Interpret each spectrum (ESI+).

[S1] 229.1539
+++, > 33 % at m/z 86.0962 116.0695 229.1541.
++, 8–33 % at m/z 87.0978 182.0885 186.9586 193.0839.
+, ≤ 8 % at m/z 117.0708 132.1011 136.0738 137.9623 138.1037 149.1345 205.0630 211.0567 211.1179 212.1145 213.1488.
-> Peaks explained: 116.0695 C5H10NO2+, 86.0962 C5H12N+. C11H21N2O3+; most likely C11H20N2O3 as [M+H]+. No structure assigned. Class: Carboxylic acids and derivatives. (p = 0.84). RT = 117 s.
Ranked candidates for C11H20N2O3 [M+H]+: H-Ile-Pro-OH, CCC(C)C(N)C(=O)N1CCCC1C(=O)O, p=0.15 | Leucylproline, CC(C)CC(N)C(=O)N1CCCC1C(=O)O, p=0.12 | none of these, p=0.73

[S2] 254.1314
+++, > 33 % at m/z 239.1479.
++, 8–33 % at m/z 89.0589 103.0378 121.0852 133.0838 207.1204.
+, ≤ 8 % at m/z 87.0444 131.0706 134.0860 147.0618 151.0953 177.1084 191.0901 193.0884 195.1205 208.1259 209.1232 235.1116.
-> Formula: undetermined. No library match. RT = 125 s

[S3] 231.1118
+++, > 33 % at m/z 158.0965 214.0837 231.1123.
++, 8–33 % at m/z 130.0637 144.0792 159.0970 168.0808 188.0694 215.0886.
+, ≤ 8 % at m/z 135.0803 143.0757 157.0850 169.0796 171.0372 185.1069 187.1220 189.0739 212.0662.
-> Neutral losses: NH3 to 214.0837. Peaks explained: 188.0694 C11H10NO2+, 158.0965 C11H12N+. Likely Tetrahydroharman-3-carboxylic acid, CC1NC(C(=O)O)Cc2c1[nH]c1ccccc21 (C13H14N2O2, [M+H]+). Class: Harmala alkaloids. (p = 0.72). RT = 139 s.
Ranked candidates for C13H14N2O2 [M+H]+: Tetrahydroharman-3-carboxylic acid, CC1NC(C(=O)O)Cc2c1[nH]c1ccccc21, p=0.72 | none of these, p=0.28

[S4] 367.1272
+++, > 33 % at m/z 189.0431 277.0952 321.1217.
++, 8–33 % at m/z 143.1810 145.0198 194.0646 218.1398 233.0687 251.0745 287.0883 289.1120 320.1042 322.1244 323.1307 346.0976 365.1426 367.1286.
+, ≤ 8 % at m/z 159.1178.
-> Neutral losses: CH2O2 to 321.1217. Best ion formula, uncertain: C20H19N2O5+. This scan alone may not settle the call. (p = 0.77). RT = 136 s

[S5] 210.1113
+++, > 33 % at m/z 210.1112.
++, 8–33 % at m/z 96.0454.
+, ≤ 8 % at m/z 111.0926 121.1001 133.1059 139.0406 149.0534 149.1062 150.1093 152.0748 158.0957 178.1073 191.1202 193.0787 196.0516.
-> Best ion formula, uncertain: C11H16NO3+. This scan alone may not settle the call. RT = 129 s

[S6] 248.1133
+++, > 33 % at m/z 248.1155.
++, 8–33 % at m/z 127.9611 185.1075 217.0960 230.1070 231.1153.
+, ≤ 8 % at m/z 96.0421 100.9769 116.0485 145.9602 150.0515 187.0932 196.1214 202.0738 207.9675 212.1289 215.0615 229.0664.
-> By mass alone: 116.0485 C8H6N+. Formula: undetermined. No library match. RT = 121 s

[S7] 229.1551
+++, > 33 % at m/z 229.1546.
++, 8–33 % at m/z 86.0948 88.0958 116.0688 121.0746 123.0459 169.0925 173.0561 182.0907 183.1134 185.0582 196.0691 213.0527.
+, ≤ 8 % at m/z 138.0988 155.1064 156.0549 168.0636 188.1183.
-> Neutral losses: C2H6O to 183.1134. The ion is C11H21N2O3+. This scan alone may not settle the call. RT = 115 s

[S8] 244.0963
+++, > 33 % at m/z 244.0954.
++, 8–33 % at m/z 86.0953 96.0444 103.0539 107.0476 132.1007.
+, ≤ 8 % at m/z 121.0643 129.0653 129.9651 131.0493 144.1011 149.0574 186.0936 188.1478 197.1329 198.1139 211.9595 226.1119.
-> C14H14NO3+; most likely C14H13NO3 as [M+H]+. No structure assigned. RT = 146 s

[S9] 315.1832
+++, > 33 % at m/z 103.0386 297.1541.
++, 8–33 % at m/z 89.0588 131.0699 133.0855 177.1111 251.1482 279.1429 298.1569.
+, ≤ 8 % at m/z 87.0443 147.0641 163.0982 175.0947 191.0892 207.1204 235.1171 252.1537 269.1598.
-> Likely magnesium adduct ion: MgC15H31O3S+. (p = 0.50). RT = 139 s

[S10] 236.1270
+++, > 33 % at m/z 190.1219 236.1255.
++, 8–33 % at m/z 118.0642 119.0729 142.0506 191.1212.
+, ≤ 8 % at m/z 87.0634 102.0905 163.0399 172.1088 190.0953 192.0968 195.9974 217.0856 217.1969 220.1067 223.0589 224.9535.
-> Neutral losses: CH2O2 to 190.1219. C13H18NO3+; most likely C13H17NO3 as [M+H]+. No structure assigned. Class: Carboxylic acids and derivatives. This scan alone may not settle the call. (p = 0.93). RT = 114 s.
Ranked candidates for C13H17NO3 [M+H]+: CC(=O)C(C)NC(Cc1ccccc1)C(=O)O (in silico), p=0.17 | none of these, p=0.83

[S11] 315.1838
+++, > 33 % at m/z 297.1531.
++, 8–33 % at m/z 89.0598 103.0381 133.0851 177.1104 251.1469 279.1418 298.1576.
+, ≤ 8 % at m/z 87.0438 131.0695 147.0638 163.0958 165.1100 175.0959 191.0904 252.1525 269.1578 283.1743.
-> Likely magnesium adduct ion: MgC15H31O3S+. (p = 0.50). RT = 138 s

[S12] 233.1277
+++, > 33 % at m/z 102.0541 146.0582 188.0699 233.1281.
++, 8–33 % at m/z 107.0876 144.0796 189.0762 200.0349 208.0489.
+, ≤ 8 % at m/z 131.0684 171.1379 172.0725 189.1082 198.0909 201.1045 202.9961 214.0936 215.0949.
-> Neutral losses: C2H7N to 188.0699. C13H17N2O2+; most likely C13H16N2O2 as [M+H]+. No structure assigned. Class: Indoles and derivatives. This scan alone may not settle the call. (p = 0.93). RT = 128 s.
Ranked candidates for C13H16N2O2 [M+H]+: 2-(dimethylamino)-3-(1H-indol-3-yl)propanoic acid, CN(C)C(Cc1c[nH]c2ccccc12)C(=O)O, p=0.48 | none of these, p=0.52

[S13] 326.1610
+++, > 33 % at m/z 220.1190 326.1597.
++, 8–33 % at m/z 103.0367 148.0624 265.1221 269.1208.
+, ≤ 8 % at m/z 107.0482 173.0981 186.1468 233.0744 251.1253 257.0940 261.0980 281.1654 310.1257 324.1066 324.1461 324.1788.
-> Main product ions: 220.1190 C10H14N5O+, 107.0482 C7H7O+. Best ion formula, uncertain: C17H20N5O2+. (p = 0.55). RT = 141 s

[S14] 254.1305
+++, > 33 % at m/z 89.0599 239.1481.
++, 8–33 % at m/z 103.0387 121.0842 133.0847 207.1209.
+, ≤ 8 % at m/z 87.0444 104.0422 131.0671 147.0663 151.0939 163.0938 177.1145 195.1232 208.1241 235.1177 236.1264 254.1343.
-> Formula: undetermined. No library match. RT = 126 s

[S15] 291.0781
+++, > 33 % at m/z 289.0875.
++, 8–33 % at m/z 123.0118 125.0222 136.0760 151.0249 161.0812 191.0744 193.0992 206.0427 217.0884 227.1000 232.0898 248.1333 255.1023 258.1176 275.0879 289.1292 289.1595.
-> By mass alone: 136.0760 C8H10NO+. Formula: undetermined. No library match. RT = 126 s

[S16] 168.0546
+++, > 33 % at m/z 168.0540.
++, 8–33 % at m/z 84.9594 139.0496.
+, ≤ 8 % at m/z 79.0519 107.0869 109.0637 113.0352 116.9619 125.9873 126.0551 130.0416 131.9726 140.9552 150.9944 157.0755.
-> By mass alone: 126.0551 C6H8NO2+. Formula: undetermined. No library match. RT = 138 s

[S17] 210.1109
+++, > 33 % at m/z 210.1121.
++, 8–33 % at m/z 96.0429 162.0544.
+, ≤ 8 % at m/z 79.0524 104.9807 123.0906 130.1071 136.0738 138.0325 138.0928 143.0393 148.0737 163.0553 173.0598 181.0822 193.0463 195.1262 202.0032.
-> Best ion formula, uncertain: C11H16NO3+. This scan alone may not settle the call. RT = 134 s

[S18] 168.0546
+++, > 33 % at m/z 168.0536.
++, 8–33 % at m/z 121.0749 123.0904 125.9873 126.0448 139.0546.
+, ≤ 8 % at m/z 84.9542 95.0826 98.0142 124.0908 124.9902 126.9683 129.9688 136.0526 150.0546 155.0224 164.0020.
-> Neutral losses: C2H2O to 126.0448. Formula: undetermined. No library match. RT = 139 s

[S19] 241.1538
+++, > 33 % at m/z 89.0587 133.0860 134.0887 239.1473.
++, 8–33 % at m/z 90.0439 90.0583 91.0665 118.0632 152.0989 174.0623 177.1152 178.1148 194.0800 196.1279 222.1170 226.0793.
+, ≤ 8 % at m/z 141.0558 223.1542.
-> By mass alone: 133.0860 C6H13O3+, 89.0587 C4H9O2+. Possible markers: 133.0860 (polyethylene glycol unit), 89.0587 (polyethylene glycol unit). Formula: undetermined. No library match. RT = 123 s

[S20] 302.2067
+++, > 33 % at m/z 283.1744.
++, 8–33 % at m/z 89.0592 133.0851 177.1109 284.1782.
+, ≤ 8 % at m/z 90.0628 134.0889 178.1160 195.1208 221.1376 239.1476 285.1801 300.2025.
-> Likely magnesium adduct ion: MgC16H31O2Na+. (p = 0.53). RT = 136 s

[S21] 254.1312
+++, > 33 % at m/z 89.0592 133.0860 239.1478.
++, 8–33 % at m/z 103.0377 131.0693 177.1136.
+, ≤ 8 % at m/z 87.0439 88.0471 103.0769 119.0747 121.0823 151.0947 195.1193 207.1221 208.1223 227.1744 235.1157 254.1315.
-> Formula: undetermined. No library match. RT = 123 s

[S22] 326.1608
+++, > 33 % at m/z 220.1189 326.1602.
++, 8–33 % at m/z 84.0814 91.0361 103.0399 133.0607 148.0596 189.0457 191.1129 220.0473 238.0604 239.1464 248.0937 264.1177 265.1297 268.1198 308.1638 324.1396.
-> By mass alone: 84.0814 C5H10N+. Possible markers: 84.0814 (lysine or pipecolate immonium). Formula: undetermined. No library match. RT = 142 s

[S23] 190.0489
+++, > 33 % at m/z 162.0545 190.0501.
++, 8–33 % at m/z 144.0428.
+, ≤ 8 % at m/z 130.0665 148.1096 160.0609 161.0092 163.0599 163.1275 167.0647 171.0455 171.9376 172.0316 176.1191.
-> Neutral losses: CO to 162.0545, CH2O2 to 144.0428. [M+H]+ of C10H7NO3; best candidate, uncertain: Kynurenic acid, O=C(O)c1cc(=O)c2ccccc2[nH]1. Class: Quinolines and derivatives. This scan alone may not settle the call. (p = 0.60). RT = 128 s.
Ranked candidates for C10H7NO3 [M+H]+: Kynurenic acid, O=C(O)c1cc(=O)c2ccccc2[nH]1, p=0.60 | 8-hydroxy-2-quinolinecarboxylic acid, O=C(O)c1ccc2cccc(O)c2n1, p=0.05 | none of these, p=0.35

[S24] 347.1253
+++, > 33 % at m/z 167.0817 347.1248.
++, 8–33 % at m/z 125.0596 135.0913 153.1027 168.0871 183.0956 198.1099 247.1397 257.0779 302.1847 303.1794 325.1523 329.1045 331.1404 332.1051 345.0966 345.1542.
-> Main product ions: 257.0779 C13H14NaO4+, 125.0596 C7H9O2+. Best ion formula, uncertain: C20H20NaO4+. RT = 135 s

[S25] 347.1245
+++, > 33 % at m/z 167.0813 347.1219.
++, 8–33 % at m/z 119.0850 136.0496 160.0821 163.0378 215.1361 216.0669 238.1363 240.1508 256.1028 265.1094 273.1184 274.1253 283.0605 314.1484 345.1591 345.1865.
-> Best ion formula, uncertain: C20H20NaO4+. Another ion of the same compound would help confirm this. RT = 120 s

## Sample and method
Organism: Homo sapiens
Instrument: maXis
Study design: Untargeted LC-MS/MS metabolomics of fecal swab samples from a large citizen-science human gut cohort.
Material: feces
Clinical group: healthy
Extract: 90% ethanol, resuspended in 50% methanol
Data set: AmericanGut3K dataset
